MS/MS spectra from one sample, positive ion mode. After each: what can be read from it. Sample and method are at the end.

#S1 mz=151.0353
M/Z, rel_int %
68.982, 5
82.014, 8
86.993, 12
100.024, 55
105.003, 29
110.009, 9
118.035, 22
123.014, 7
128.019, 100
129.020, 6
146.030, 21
Probably not a sample metabolite as such: magnesium adduct ion, MgC5H7N2O2+. Elutes at 0.2 min.

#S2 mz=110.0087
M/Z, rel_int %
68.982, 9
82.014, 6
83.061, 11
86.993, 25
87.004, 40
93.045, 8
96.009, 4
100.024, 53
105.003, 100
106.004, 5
Probably not a sample metabolite as such: magnesium adduct ion, MgC3H4NO2+. Elutes at 0.2 min.

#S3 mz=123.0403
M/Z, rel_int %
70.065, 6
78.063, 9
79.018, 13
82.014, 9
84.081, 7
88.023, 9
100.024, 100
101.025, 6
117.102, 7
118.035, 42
Probably not a sample metabolite as such: magnesium adduct ion, MgC4H7N2O+. This scan alone may not settle the call. Elutes at 0.2 min.

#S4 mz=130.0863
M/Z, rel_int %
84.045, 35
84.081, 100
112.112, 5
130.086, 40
[M+H]+ of C6H11NO2; best candidate, uncertain: Pipecolic acid, O=C(O)C1CCCCN1. Class: Carboxylic acids and derivatives. Elutes at 0.2 min.
Structure candidates for C6H11NO2 [M+H]+, most likely first: Pipecolic acid, O=C(O)C1CCCCN1 0.70; something else 0.30
Peaks: 84.045 = C4H6NO+; 84.081 = C5H10N+; 130.086 = precursor

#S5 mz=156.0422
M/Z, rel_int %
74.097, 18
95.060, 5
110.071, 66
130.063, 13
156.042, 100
Likely inorganic or metal-containing ion. This scan alone may not settle the call. Elutes at 0.2 min.

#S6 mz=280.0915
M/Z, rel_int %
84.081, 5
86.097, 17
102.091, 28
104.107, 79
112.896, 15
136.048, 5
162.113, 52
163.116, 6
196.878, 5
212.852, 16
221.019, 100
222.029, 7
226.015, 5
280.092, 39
[M+Na]+ of C8H20NO6P, probably Glycero-3-phosphocholine, C[N+](C)(C)CCOP(=O)([O-])OCC(O)CO. Class: Glycerophospholipids. Elutes at 0.3 min.
Structure candidates for C8H20NO6P [M+Na]+, most likely first: Glycero-3-phosphocholine, C[N+](C)(C)CCOP(=O)([O-])OCC(O)CO 0.89; something else 0.11
Peaks: 84.081 = C5H10N+; 86.097 = C5H12N+; 102.091 = C5H12NO+; 104.107 = C5H14NO+ choline; 162.113 = C7H16NO3+; 221.019 = C5H11NaO6P+ from *CCOP(=O)([O-])OCC(O)CO; 280.092 = precursor

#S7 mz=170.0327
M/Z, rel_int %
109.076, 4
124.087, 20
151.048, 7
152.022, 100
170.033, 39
[M+K]+ of C4H9N3O2, probably Creatine, CN(CC(=O)O)C(=N)N. Class: Carboxylic acids and derivatives. Another ion of the same compound would help confirm this. Elutes at 0.3 min.
Peaks: 152.022 = C4H7KN3O+; 170.033 = precursor

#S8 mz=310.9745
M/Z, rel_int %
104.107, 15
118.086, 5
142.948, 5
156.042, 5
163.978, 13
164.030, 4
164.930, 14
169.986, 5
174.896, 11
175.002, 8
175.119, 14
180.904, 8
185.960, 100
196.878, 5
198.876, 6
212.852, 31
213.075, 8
Likely inorganic or metal-containing ion. This scan alone may not settle the call. Elutes at 0.3 min.

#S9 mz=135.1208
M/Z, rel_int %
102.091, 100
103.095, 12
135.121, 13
Ion formula probably C6H16NO2+. The selected precursor is its M+1 isotope peak. Elutes at 0.3 min.

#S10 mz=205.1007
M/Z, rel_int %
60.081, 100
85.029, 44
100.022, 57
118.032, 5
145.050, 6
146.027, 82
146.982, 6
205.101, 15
Ion formula probably C8H17N2O2S+. Class: Carboxylic acids and derivatives. Elutes at 0.3 min.
Structure candidates for C8H17N2O2S [M]+, most likely first: C[N+](C)(C)CC1NC(C(=O)O)CS1 (in silico) 0.17; something else 0.83
Peaks: 60.081 = C3H10N+; 85.029 = C4H5O2+; 100.022 = C4H6NS+; 118.032 = C4H8NOS+; 146.027 = C5H8NO2S+; 205.101 = precursor

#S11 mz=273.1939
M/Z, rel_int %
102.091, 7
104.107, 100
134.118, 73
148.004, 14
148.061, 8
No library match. No formula scored well. Fragments with one fitting formula: 134.118 C6H16NO2+, 104.107 C5H14NO+, 102.091 C5H12NO+. Commonly read as 104.107 (choline), though other structures fit. Elutes at 0.3 min.

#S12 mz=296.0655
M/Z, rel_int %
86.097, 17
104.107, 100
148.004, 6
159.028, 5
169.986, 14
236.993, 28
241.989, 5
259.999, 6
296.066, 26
[M+K]+ of C8H20NO6P, probably Glycero-3-phosphocholine, C[N+](C)(C)CCOP(=O)([O-])OCC(O)CO. Class: Glycerophospholipids. Elutes at 0.3 min.
Structure candidates for C8H20NO6P [M+K]+, most likely first: Glycero-3-phosphocholine, C[N+](C)(C)CCOP(=O)([O-])OCC(O)CO 0.80; something else 0.20
Peaks: 86.097 = C5H12N+; 104.107 = C5H14NO+ choline; 236.993 = C5H11KO6P+ from *CCOP(=O)([O-])OCC(O)CO; 296.066 = precursor

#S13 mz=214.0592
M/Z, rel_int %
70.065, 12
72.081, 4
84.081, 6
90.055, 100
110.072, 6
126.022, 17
Ion formula probably C6H13KN3O3+. This scan alone may not settle the call. Elutes at 0.3 min.
Structure candidates for C6H13N3O3 [M+K]+, most likely first: Citrulline, NC(=O)NCCCC(N)C(=O)O 0.18; something else 0.82
Peaks: 70.065 = C4H8N+; 72.081 = C4H10N+; 84.081 = C5H10N+; 90.055 = C3H8NO2+; 110.072 = C5H8N3+

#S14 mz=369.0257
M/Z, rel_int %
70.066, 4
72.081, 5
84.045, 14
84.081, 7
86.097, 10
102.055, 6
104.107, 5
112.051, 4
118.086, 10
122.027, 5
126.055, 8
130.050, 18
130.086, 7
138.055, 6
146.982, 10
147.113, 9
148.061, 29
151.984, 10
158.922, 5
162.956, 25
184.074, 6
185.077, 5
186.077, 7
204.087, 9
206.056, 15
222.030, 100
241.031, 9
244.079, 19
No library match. No formula scored well. Fragments with one fitting formula: 148.061 C5H10NO4+, 147.113 C6H15N2O2+, 138.055 C7H8NO2+, 130.086 C6H12NO2+, 130.050 C5H8NO3+, 126.055 C6H8NO2+, 118.086 C5H12NO2+, 104.107 C5H14NO+, 102.055 C4H8NO2+, 86.097 C5H12N+, 84.081 C5H10N+, 84.045 C4H6NO+. Elutes at 0.3 min.

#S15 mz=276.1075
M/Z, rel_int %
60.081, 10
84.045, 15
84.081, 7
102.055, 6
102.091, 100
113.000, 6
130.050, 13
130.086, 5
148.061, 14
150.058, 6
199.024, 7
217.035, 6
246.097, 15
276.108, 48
Ion formula probably C11H18NO7+. Another ion of the same compound would help confirm this. Elutes at 0.3 min.
Peaks: 60.081 = C3H10N+; 84.045 = C4H6NO+; 84.081 = C5H10N+; 102.055 = C4H8NO2+; 102.091 = C5H12NO+; 130.050 = C5H8NO3+; 130.086 = C6H12NO2+; 148.061 = C5H10NO4+; 199.024 = C8H7O6+; 217.035 = C8H9O7+; 246.097 = C10H16NO6+; 276.108 = precursor

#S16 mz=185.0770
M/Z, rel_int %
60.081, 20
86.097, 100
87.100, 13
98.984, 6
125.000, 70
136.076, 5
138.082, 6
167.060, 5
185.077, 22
The ion is C5H15NO4P+. The selected precursor is its M+1 isotope peak. Elutes at 0.3 min.

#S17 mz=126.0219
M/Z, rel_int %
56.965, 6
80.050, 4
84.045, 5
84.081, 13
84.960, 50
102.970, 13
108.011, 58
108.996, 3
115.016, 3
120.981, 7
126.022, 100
[M+H]+ of C2H7NO3S: Taurine, NCCS(=O)(=O)O. Elutes at 0.3 min.

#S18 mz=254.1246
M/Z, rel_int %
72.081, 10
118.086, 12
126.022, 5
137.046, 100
Ion formula probably C10H16N5O3+. Elutes at 0.3 min.
Structure candidates for C10H12N4O3 [M+NH4]+, most likely first: Didanosine, O=c1nc[nH]c2c1ncn2C1CCC(CO)O1 0.30; something else 0.70
Peaks: 72.081 = C4H10N+; 118.086 = C5H12NO2+; 137.046 = C5H5N4O+

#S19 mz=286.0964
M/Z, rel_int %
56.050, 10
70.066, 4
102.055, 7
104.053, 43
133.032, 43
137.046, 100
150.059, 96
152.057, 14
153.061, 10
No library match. Ranked ion formulas (unconfirmed): C10H16N5O3S+ 0.10. Fragments with one fitting formula: 137.046 C5H5N4O+, 102.055 C4H8NO2+, 56.050 C3H6N+. Elutes at 0.3 min.
